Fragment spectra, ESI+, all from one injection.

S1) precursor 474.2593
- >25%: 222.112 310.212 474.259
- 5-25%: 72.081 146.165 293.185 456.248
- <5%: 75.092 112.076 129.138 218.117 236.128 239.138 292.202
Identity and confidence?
Precursor loses H2O to 456.248. Tentatively NCCCN(CCCCNC(=O)CCc1ccc(O)c(O)c1)C(=O)CCc1ccc(O)c(O)c1 or a related isomer (C25H35N3O6, [M+H]+). Class: Phenols. Retention 3.4 min.
Chance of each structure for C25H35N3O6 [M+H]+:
20% NCCCN(CCCCNC(=O)CCc1ccc(O)c(O)c1)C(=O)CCc1ccc(O)c(O)c1
17% Di-dihydrocaffeoyl spermidine, O=C(CCc1ccc(O)c(O)c1)NCCCCNCCCNC(=O)CCc1ccc(O)c(O)c1
10% NCCCNCCCCN(C(=O)CCc1ccc(O)c(O)c1)C(=O)CCc1ccc(O)c(O)c1
10% NCCCCN(CCCNC(=O)CCc1ccc(O)c(O)c1)C(=O)CCc1ccc(O)c(O)c1
43% other

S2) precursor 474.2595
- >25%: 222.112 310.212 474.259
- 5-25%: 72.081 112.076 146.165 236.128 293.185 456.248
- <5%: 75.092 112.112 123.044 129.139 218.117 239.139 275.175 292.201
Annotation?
Precursor loses H2O to 456.248. Tentatively NCCCN(CCCCNC(=O)CCc1ccc(O)c(O)c1)C(=O)CCc1ccc(O)c(O)c1 or a related isomer (C25H35N3O6, [M+H]+). Class: Phenols. Retention 3.4 min.
Chance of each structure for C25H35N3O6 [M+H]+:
20% NCCCN(CCCCNC(=O)CCc1ccc(O)c(O)c1)C(=O)CCc1ccc(O)c(O)c1
17% Di-dihydrocaffeoyl spermidine, O=C(CCc1ccc(O)c(O)c1)NCCCCNCCCNC(=O)CCc1ccc(O)c(O)c1
10% NCCCNCCCCN(C(=O)CCc1ccc(O)c(O)c1)C(=O)CCc1ccc(O)c(O)c1
10% NCCCCN(CCCNC(=O)CCc1ccc(O)c(O)c1)C(=O)CCc1ccc(O)c(O)c1
43% other

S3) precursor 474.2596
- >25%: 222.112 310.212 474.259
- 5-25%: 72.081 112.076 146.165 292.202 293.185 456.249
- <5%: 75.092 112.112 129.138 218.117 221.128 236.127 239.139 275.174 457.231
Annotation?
Precursor loses H2O to 456.249. Peaks explained: 456.249 C25H34N3O5+, 310.212 C16H28N3O3+, 293.185 C16H25N2O3+, 292.202 C16H26N3O2+, 222.112 C12H16NO3+, 146.165 C7H20N3+. Tentatively NCCCN(CCCCNC(=O)CCc1ccc(O)c(O)c1)C(=O)CCc1ccc(O)c(O)c1 or a related isomer (C25H35N3O6, [M+H]+). Class: Phenols. Retention 3.4 min.
Chance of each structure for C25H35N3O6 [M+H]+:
20% NCCCN(CCCCNC(=O)CCc1ccc(O)c(O)c1)C(=O)CCc1ccc(O)c(O)c1
17% Di-dihydrocaffeoyl spermidine, O=C(CCc1ccc(O)c(O)c1)NCCCCNCCCNC(=O)CCc1ccc(O)c(O)c1
10% NCCCNCCCCN(C(=O)CCc1ccc(O)c(O)c1)C(=O)CCc1ccc(O)c(O)c1
10% NCCCCN(CCCNC(=O)CCc1ccc(O)c(O)c1)C(=O)CCc1ccc(O)c(O)c1
43% other

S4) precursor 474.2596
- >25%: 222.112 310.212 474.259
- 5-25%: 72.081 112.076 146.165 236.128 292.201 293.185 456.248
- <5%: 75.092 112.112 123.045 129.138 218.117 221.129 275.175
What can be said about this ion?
Precursor loses H2O to 456.248. Fragment formulas: 456.248 C25H34N3O5+, 310.212 C16H28N3O3+, 222.112 C12H16NO3+. Tentatively NCCCN(CCCCNC(=O)CCc1ccc(O)c(O)c1)C(=O)CCc1ccc(O)c(O)c1 or a related isomer (C25H35N3O6, [M+H]+). Class: Phenols. Retention 3.4 min.
Chance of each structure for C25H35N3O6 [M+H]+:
20% NCCCN(CCCCNC(=O)CCc1ccc(O)c(O)c1)C(=O)CCc1ccc(O)c(O)c1
17% Di-dihydrocaffeoyl spermidine, O=C(CCc1ccc(O)c(O)c1)NCCCCNCCCNC(=O)CCc1ccc(O)c(O)c1
10% NCCCNCCCCN(C(=O)CCc1ccc(O)c(O)c1)C(=O)CCc1ccc(O)c(O)c1
10% NCCCCN(CCCNC(=O)CCc1ccc(O)c(O)c1)C(=O)CCc1ccc(O)c(O)c1
43% other

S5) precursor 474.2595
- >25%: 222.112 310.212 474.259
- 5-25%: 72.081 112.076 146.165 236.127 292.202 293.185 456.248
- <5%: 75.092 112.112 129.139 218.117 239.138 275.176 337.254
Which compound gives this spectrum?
Precursor loses H2O to 456.248. Assigned ions: 456.248 C25H34N3O5+, 310.212 C16H28N3O3+, 293.185 C16H25N2O3+, 222.112 C12H16NO3+, 146.165 C7H20N3+, 112.076 C6H10NO+. Tentatively NCCCN(CCCCNC(=O)CCc1ccc(O)c(O)c1)C(=O)CCc1ccc(O)c(O)c1 or a related isomer (C25H35N3O6, [M+H]+). Class: Phenols. Retention 3.5 min.
Chance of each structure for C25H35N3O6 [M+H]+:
20% NCCCN(CCCCNC(=O)CCc1ccc(O)c(O)c1)C(=O)CCc1ccc(O)c(O)c1
17% Di-dihydrocaffeoyl spermidine, O=C(CCc1ccc(O)c(O)c1)NCCCCNCCCNC(=O)CCc1ccc(O)c(O)c1
10% NCCCNCCCCN(C(=O)CCc1ccc(O)c(O)c1)C(=O)CCc1ccc(O)c(O)c1
10% NCCCCN(CCCNC(=O)CCc1ccc(O)c(O)c1)C(=O)CCc1ccc(O)c(O)c1
43% other

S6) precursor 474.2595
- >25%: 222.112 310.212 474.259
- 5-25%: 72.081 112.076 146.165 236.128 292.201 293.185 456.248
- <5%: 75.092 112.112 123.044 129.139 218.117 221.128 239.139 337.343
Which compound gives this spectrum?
Precursor loses H2O to 456.248. Tentatively NCCCN(CCCCNC(=O)CCc1ccc(O)c(O)c1)C(=O)CCc1ccc(O)c(O)c1 or a related isomer (C25H35N3O6, [M+H]+). Class: Phenols. Retention 3.5 min.
Chance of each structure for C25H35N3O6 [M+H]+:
20% NCCCN(CCCCNC(=O)CCc1ccc(O)c(O)c1)C(=O)CCc1ccc(O)c(O)c1
17% Di-dihydrocaffeoyl spermidine, O=C(CCc1ccc(O)c(O)c1)NCCCCNCCCNC(=O)CCc1ccc(O)c(O)c1
10% NCCCNCCCCN(C(=O)CCc1ccc(O)c(O)c1)C(=O)CCc1ccc(O)c(O)c1
10% NCCCCN(CCCNC(=O)CCc1ccc(O)c(O)c1)C(=O)CCc1ccc(O)c(O)c1
43% other

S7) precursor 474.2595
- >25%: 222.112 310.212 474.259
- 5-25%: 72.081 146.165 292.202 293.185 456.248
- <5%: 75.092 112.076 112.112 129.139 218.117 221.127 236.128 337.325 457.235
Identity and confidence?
Precursor loses H2O to 456.248. Assigned ions: 456.248 C25H34N3O5+, 310.212 C16H28N3O3+, 222.112 C12H16NO3+. Tentatively NCCCN(CCCCNC(=O)CCc1ccc(O)c(O)c1)C(=O)CCc1ccc(O)c(O)c1 or a related isomer (C25H35N3O6, [M+H]+). Class: Phenols. Retention 3.5 min.
Chance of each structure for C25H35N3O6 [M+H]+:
20% NCCCN(CCCCNC(=O)CCc1ccc(O)c(O)c1)C(=O)CCc1ccc(O)c(O)c1
17% Di-dihydrocaffeoyl spermidine, O=C(CCc1ccc(O)c(O)c1)NCCCCNCCCNC(=O)CCc1ccc(O)c(O)c1
10% NCCCNCCCCN(C(=O)CCc1ccc(O)c(O)c1)C(=O)CCc1ccc(O)c(O)c1
10% NCCCCN(CCCNC(=O)CCc1ccc(O)c(O)c1)C(=O)CCc1ccc(O)c(O)c1
43% other

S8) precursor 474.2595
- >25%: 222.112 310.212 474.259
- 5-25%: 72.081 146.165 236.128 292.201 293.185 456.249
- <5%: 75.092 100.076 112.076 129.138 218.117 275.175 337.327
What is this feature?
Precursor loses H2O to 456.249. Fragment formulas: 310.212 C16H28N3O3+, 222.112 C12H16NO3+. Tentatively NCCCN(CCCCNC(=O)CCc1ccc(O)c(O)c1)C(=O)CCc1ccc(O)c(O)c1 or a related isomer (C25H35N3O6, [M+H]+). Class: Phenols. Retention 3.5 min.
Chance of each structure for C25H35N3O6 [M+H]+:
20% NCCCN(CCCCNC(=O)CCc1ccc(O)c(O)c1)C(=O)CCc1ccc(O)c(O)c1
17% Di-dihydrocaffeoyl spermidine, O=C(CCc1ccc(O)c(O)c1)NCCCCNCCCNC(=O)CCc1ccc(O)c(O)c1
10% NCCCNCCCCN(C(=O)CCc1ccc(O)c(O)c1)C(=O)CCc1ccc(O)c(O)c1
10% NCCCCN(CCCNC(=O)CCc1ccc(O)c(O)c1)C(=O)CCc1ccc(O)c(O)c1
43% other

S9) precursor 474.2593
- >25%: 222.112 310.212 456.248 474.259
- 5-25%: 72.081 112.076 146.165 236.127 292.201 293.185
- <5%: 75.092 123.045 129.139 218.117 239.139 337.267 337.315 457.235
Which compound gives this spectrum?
Precursor loses H2O to 456.248. Tentatively NCCCN(CCCCNC(=O)CCc1ccc(O)c(O)c1)C(=O)CCc1ccc(O)c(O)c1 or a related isomer (C25H35N3O6, [M+H]+). Class: Phenols. Retention 3.5 min.
Chance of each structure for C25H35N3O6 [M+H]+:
20% NCCCN(CCCCNC(=O)CCc1ccc(O)c(O)c1)C(=O)CCc1ccc(O)c(O)c1
17% Di-dihydrocaffeoyl spermidine, O=C(CCc1ccc(O)c(O)c1)NCCCCNCCCNC(=O)CCc1ccc(O)c(O)c1
10% NCCCNCCCCN(C(=O)CCc1ccc(O)c(O)c1)C(=O)CCc1ccc(O)c(O)c1
10% NCCCCN(CCCNC(=O)CCc1ccc(O)c(O)c1)C(=O)CCc1ccc(O)c(O)c1
43% other

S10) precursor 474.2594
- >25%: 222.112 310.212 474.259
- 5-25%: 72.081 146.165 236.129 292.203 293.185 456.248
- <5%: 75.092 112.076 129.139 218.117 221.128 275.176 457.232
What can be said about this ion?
Precursor loses H2O to 456.248. Main product ions: 456.248 C25H34N3O5+, 310.212 C16H28N3O3+, 293.185 C16H25N2O3+, 222.112 C12H16NO3+. Tentatively NCCCN(CCCCNC(=O)CCc1ccc(O)c(O)c1)C(=O)CCc1ccc(O)c(O)c1 or a related isomer (C25H35N3O6, [M+H]+). Class: Phenols. Retention 3.5 min.
Chance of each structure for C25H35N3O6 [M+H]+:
20% NCCCN(CCCCNC(=O)CCc1ccc(O)c(O)c1)C(=O)CCc1ccc(O)c(O)c1
17% Di-dihydrocaffeoyl spermidine, O=C(CCc1ccc(O)c(O)c1)NCCCCNCCCNC(=O)CCc1ccc(O)c(O)c1
10% NCCCNCCCCN(C(=O)CCc1ccc(O)c(O)c1)C(=O)CCc1ccc(O)c(O)c1
10% NCCCCN(CCCNC(=O)CCc1ccc(O)c(O)c1)C(=O)CCc1ccc(O)c(O)c1
43% other

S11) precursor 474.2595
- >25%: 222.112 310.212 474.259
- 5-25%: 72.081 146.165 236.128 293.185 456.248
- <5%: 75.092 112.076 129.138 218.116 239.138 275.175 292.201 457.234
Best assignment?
Precursor loses H2O to 456.248. Peaks explained: 456.248 C25H34N3O5+, 310.212 C16H28N3O3+, 293.185 C16H25N2O3+, 222.112 C12H16NO3+, 146.165 C7H20N3+, 72.081 C4H10N+. Tentatively NCCCN(CCCCNC(=O)CCc1ccc(O)c(O)c1)C(=O)CCc1ccc(O)c(O)c1 or a related isomer (C25H35N3O6, [M+H]+). Class: Phenols. Retention 3.5 min.
Chance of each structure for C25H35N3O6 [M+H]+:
20% NCCCN(CCCCNC(=O)CCc1ccc(O)c(O)c1)C(=O)CCc1ccc(O)c(O)c1
17% Di-dihydrocaffeoyl spermidine, O=C(CCc1ccc(O)c(O)c1)NCCCCNCCCNC(=O)CCc1ccc(O)c(O)c1
10% NCCCNCCCCN(C(=O)CCc1ccc(O)c(O)c1)C(=O)CCc1ccc(O)c(O)c1
10% NCCCCN(CCCNC(=O)CCc1ccc(O)c(O)c1)C(=O)CCc1ccc(O)c(O)c1
43% other

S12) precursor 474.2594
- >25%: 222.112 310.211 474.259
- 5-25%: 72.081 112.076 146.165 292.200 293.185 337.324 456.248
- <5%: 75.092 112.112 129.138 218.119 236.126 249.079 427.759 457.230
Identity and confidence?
Precursor loses H2O to 456.248. Fragment formulas: 456.248 C25H34N3O5+, 310.211 C16H28N3O3+, 293.185 C16H25N2O3+, 222.112 C12H16NO3+. Tentatively NCCCN(CCCCNC(=O)CCc1ccc(O)c(O)c1)C(=O)CCc1ccc(O)c(O)c1 or a related isomer (C25H35N3O6, [M+H]+). Class: Phenols. Retention 3.5 min.
Chance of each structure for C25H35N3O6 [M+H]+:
20% NCCCN(CCCCNC(=O)CCc1ccc(O)c(O)c1)C(=O)CCc1ccc(O)c(O)c1
17% Di-dihydrocaffeoyl spermidine, O=C(CCc1ccc(O)c(O)c1)NCCCCNCCCNC(=O)CCc1ccc(O)c(O)c1
10% NCCCNCCCCN(C(=O)CCc1ccc(O)c(O)c1)C(=O)CCc1ccc(O)c(O)c1
10% NCCCCN(CCCNC(=O)CCc1ccc(O)c(O)c1)C(=O)CCc1ccc(O)c(O)c1
43% other

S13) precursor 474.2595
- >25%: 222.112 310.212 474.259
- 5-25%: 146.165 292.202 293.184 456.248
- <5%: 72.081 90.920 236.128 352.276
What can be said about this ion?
Precursor loses H2O to 456.248. Fragment formulas: 456.248 C25H34N3O5+, 310.212 C16H28N3O3+, 292.202 C16H26N3O2+, 236.128 C13H18NO3+, 222.112 C12H16NO3+, 146.165 C7H20N3+. Tentatively NCCCN(CCCCNC(=O)CCc1ccc(O)c(O)c1)C(=O)CCc1ccc(O)c(O)c1 or a related isomer (C25H35N3O6, [M+H]+). Class: Phenols. Retention 3.5 min.
Chance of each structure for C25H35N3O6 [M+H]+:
20% NCCCN(CCCCNC(=O)CCc1ccc(O)c(O)c1)C(=O)CCc1ccc(O)c(O)c1
17% Di-dihydrocaffeoyl spermidine, O=C(CCc1ccc(O)c(O)c1)NCCCCNCCCNC(=O)CCc1ccc(O)c(O)c1
10% NCCCNCCCCN(C(=O)CCc1ccc(O)c(O)c1)C(=O)CCc1ccc(O)c(O)c1
10% NCCCCN(CCCNC(=O)CCc1ccc(O)c(O)c1)C(=O)CCc1ccc(O)c(O)c1
43% other

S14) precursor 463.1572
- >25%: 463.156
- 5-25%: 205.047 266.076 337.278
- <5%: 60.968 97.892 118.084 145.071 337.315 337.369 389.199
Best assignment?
Likely formula C21H28O10 ([M+Na]+, ion C21H28NaO10+). Retention 3.5 min.
Chance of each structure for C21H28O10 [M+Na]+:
41% COc1cc(C(O)C(CO)Oc2c(OC)cc(C(O)C(O)CO)cc2OC)ccc1O
59% other

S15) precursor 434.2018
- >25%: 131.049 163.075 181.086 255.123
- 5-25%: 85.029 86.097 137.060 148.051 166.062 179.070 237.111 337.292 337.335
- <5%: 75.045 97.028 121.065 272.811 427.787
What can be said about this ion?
Peaks explained: 255.123 C13H19O5+, 163.075 C10H11O2+, 131.049 C9H7O+. Tentatively COc1cc(C=CCO)ccc1OC(CO)COC1OC(CO)C(O)C(O)C1O or a related isomer (C19H28O10, [M+NH4]+). Retention 3.6 min.
Chance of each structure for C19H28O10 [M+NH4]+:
28% COc1cc(C=CCO)ccc1OC(CO)COC1OC(CO)C(O)C(O)C1O
13% COc1cc(C=CCOC(CO)COC2OC(CO)C(O)C(O)C2O)ccc1O
59% other

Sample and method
Sample origin: Ficus carica
Instrument: Orbitrap Fusion
Study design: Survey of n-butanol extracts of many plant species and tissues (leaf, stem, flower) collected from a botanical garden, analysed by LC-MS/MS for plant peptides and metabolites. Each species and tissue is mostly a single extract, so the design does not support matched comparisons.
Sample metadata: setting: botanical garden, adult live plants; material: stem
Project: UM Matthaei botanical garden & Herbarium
Tags: Plant peptides
